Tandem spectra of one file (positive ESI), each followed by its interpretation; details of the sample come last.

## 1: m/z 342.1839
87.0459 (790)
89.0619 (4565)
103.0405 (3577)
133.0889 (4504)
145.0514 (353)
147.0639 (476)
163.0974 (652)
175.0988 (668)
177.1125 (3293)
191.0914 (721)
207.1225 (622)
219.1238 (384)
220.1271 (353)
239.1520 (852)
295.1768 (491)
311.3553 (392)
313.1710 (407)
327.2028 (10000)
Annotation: Probably not a sample metabolite as such: magnesium adduct ion, MgC18H28N3S+. Estimated probability 0.64. tR 2.6 min.

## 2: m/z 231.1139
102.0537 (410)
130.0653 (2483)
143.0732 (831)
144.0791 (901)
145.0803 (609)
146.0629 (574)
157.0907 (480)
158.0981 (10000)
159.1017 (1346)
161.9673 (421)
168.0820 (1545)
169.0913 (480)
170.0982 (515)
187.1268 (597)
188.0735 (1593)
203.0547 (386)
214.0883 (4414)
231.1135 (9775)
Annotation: Composition C13H15N2O2+; not identified further. tR 2.6 min.

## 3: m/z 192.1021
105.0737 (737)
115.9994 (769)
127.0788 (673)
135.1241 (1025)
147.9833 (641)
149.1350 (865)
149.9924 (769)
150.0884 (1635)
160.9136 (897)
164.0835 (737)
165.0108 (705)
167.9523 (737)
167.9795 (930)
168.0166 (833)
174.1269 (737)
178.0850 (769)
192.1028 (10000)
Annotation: Best ion formula, uncertain: C11H14NO2+. tR 2.7 min.

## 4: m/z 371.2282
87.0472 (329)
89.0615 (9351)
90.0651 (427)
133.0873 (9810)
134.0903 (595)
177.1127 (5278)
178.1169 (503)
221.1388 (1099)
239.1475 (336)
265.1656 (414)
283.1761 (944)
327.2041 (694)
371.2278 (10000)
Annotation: Composition C16H35O9+; not identified further. This scan alone may not settle the call. tR 2.7 min.

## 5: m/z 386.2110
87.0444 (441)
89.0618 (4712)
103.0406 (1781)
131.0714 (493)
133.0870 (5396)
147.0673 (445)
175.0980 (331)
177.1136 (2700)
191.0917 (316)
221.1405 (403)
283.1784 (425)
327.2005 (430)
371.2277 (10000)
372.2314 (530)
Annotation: Probably not a sample metabolite as such: magnesium adduct ion, MgC13H34N2O9+. This scan alone may not settle the call. Estimated probability 0.68. tR 2.7 min.

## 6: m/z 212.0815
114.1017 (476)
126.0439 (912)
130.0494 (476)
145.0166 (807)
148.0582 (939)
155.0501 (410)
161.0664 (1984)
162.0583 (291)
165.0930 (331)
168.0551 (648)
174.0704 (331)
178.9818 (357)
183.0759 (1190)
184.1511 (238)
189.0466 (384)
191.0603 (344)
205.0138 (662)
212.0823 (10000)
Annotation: Best ion formula, uncertain: C12H10N3O+. This scan alone may not settle the call. tR 2.7 min.

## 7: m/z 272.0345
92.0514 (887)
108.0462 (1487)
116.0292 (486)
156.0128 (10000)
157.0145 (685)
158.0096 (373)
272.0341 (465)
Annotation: Best ion formula, uncertain: C9H11N4O2S2+. The selected precursor is its M+1 isotope peak. tR 2.7 min.

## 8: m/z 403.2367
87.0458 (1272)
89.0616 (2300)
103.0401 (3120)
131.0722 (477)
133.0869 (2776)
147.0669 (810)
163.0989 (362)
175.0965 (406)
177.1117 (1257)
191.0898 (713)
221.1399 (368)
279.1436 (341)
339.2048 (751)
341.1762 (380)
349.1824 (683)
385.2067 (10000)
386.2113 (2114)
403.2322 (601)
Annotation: Probably not a sample metabolite as such: magnesium adduct ion, MgC14H36N4O6Na+. Estimated probability 0.73. tR 2.7 min.

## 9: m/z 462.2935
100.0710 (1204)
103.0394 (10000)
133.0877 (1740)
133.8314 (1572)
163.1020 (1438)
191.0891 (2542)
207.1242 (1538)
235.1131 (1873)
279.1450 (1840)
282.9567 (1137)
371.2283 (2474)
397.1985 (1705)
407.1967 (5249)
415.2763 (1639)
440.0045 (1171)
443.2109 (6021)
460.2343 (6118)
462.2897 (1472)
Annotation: Best ion formula, uncertain: C19H44NO11+. This scan alone may not settle the call. Much of the strong signal is not assigned to this ion. tR 2.8 min.

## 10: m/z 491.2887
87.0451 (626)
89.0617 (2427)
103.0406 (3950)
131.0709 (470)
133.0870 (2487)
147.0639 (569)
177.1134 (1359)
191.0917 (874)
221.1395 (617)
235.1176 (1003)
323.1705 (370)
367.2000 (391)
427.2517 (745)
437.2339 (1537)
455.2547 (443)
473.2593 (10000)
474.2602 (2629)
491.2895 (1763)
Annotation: Best ion formula, uncertain: C28H44O5P+. This spectrum alone may not be enough to confirm it. Much of the strong signal is not assigned to this ion. tR 2.9 min.

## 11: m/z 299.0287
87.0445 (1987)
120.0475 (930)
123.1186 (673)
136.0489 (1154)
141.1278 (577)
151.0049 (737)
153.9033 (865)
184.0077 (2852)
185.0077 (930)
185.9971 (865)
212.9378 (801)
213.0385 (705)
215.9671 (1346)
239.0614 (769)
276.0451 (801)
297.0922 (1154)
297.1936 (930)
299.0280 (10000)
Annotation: Best ion formula, uncertain: C10H11N4O3S2+. This scan alone may not settle the call. tR 2.9 min.

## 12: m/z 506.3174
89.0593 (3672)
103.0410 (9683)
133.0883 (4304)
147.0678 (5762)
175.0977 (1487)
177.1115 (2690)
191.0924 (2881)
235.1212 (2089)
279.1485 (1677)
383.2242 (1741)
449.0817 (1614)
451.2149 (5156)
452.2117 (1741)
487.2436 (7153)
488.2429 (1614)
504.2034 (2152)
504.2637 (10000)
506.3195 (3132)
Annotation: Composition C21H48NO12+; not identified further. tR 2.9 min.

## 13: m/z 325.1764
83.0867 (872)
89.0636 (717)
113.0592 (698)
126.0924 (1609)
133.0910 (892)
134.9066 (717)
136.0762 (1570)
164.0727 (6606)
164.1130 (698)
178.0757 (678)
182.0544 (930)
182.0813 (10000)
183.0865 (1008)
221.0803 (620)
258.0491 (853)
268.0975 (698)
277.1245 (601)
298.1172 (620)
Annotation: Best ion formula, uncertain: C16H25N2O5+. Estimated probability 0.60. tR 2.9 min.
Annotated peaks: 221.0803 = C12H13O4+; 182.0813 = C9H12NO3+; 136.0762 = C8H10NO+; 113.0592 = C6H9O2+

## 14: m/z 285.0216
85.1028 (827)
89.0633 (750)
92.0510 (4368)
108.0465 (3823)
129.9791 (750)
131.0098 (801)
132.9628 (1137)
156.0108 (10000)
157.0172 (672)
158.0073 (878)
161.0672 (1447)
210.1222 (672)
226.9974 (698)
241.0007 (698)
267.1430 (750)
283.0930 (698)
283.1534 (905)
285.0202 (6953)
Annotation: [M+H]+ of C10H9ClN4O2S; best candidate, uncertain: Sulfachloropyridazine, Nc1ccc(S(=O)(=O)Nc2ccc(Cl)nn2)cc1. Class: Benzene and substituted derivatives. Estimated probability 0.57. tR 3.0 min.
Possible structures for C10H9ClN4O2S [M+H]+ (probability): Sulfachloropyridazine, Nc1ccc(S(=O)(=O)Nc2ccc(Cl)nn2)cc1, p=0.57; Sulfaclozine, Nc1ccc(S(=O)(=O)Nc2cncc(Cl)n2)cc1, p=0.30; sulfachlorpyrazine, Nc1ccc(S(=O)(=O)Nc2cnc(Cl)cn2)cc1, p=0.06; other, p=0.07
Annotated peaks: 285.0202 = C10H10ClN4O2S+ precursor; 157.0172 = C4H5N4OS+; 156.0108 = C6H6NO2S+; 132.9628 = C3H2ClN2S+; 129.9791 = C3HClN3O+

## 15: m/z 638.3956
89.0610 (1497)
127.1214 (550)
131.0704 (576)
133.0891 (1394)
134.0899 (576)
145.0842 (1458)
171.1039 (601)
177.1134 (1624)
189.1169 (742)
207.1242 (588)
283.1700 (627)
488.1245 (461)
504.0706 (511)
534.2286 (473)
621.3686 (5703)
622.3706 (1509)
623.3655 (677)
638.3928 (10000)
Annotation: Best ion formula, uncertain: C27H60NO15+. Class: Organooxygen compounds. This scan alone may not settle the call. Estimated probability 0.87. tR 3.0 min.
Annotated peaks: 638.3928 = C27H60NO15+ precursor; 621.3686 = C27H57O15+ loss of NH3; 283.1700 = C19H23O2+; 207.1242 = C12H17NO2+•; 177.1134 = C11H15NO+•; 171.1039 = C12H13N+•; 131.0704 = C6H11O3+

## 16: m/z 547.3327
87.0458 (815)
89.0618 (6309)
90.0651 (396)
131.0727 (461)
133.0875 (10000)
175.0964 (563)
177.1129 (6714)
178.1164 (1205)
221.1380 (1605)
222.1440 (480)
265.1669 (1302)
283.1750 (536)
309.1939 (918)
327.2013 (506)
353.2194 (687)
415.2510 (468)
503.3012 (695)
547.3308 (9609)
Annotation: Composition C24H51O13+; not identified further. This scan alone may not settle the call. tR 3.1 min.

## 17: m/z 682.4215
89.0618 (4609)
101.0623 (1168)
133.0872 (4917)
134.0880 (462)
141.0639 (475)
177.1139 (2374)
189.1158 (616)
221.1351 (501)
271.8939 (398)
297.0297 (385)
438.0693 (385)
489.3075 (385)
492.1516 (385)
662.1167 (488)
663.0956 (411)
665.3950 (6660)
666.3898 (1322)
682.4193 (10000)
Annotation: Best ion formula, uncertain: C29H64NO16+. This scan alone may not settle the call. tR 3.1 min.

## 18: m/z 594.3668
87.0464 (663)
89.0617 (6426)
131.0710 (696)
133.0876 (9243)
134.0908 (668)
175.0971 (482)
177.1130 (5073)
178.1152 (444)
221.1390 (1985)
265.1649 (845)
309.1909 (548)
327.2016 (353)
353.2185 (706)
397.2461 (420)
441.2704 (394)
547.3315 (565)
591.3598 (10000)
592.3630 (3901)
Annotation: Best ion formula, uncertain: C25H56NO14+. This scan alone may not settle the call. Much of the strong signal is not assigned to this ion. tR 3.1 min.

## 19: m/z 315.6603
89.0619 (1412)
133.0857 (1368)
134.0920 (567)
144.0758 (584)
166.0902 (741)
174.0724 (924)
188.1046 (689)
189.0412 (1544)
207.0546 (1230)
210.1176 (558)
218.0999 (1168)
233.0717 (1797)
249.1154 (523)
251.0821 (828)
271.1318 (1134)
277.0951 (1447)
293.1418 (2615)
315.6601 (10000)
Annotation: Formula: undetermined. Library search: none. tR 3.1 min.

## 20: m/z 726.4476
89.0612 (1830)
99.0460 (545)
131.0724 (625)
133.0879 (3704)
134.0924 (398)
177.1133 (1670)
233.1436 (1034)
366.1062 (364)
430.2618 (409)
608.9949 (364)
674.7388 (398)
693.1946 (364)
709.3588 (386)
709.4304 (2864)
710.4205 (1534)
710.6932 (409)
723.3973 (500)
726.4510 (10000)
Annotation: Best ion formula, uncertain: C31H68NO17+. This scan alone may not settle the call. tR 3.2 min.

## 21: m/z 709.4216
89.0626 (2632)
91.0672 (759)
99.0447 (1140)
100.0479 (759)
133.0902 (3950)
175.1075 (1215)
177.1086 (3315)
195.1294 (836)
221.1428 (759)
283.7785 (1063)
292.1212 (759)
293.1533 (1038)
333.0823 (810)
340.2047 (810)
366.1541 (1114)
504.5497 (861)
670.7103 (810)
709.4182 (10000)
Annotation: Best ion formula, uncertain: C31H65O17+. This scan alone may not settle the call. tR 3.2 min.

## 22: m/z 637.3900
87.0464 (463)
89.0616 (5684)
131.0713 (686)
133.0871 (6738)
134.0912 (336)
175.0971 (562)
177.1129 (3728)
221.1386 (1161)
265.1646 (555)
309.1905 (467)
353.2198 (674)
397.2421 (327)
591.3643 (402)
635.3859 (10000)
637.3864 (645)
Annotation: Best ion formula, uncertain: C28H59O15+. The selected precursor is its M+2 isotope peak. tR 3.2 min.

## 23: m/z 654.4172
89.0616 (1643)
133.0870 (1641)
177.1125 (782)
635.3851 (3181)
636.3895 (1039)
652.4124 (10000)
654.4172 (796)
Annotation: Likely HO-PEG14-OH, OCCOCCOCCOCCOCCOCCOCCOCCOCCOCCOCCOCCOCCOCCO (C28H58O15, [M+NH4]+). The selected precursor is its M+2 isotope peak. Estimated probability 0.72. tR 3.2 min.

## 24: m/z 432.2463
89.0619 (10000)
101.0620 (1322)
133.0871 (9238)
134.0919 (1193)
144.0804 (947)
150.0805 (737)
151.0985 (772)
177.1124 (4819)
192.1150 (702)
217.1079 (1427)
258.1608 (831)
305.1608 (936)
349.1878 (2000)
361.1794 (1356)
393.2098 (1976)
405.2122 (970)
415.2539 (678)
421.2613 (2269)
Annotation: Low-mass fragments fit 144.0804 C10H10N+. Formula: undetermined. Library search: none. tR 3.3 min.

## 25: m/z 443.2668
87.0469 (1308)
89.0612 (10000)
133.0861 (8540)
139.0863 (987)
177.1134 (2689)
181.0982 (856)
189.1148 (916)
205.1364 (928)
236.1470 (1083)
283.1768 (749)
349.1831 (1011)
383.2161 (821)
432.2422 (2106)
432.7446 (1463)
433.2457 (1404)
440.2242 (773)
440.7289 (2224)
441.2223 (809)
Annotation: Formula: undetermined. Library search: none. tR 3.3 min.

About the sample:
Organism: Homo sapiens
Acquired on: maXis impact HD
Study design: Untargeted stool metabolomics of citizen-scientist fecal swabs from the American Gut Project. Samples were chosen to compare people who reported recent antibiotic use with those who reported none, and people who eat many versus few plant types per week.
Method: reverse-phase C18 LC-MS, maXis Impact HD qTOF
Material: stool (fecal swab)
Extract: 90% ethanol-water
Data set: American Gut Phase 1 - Metabolomics
Tags: human, stool, fecal, metabolome
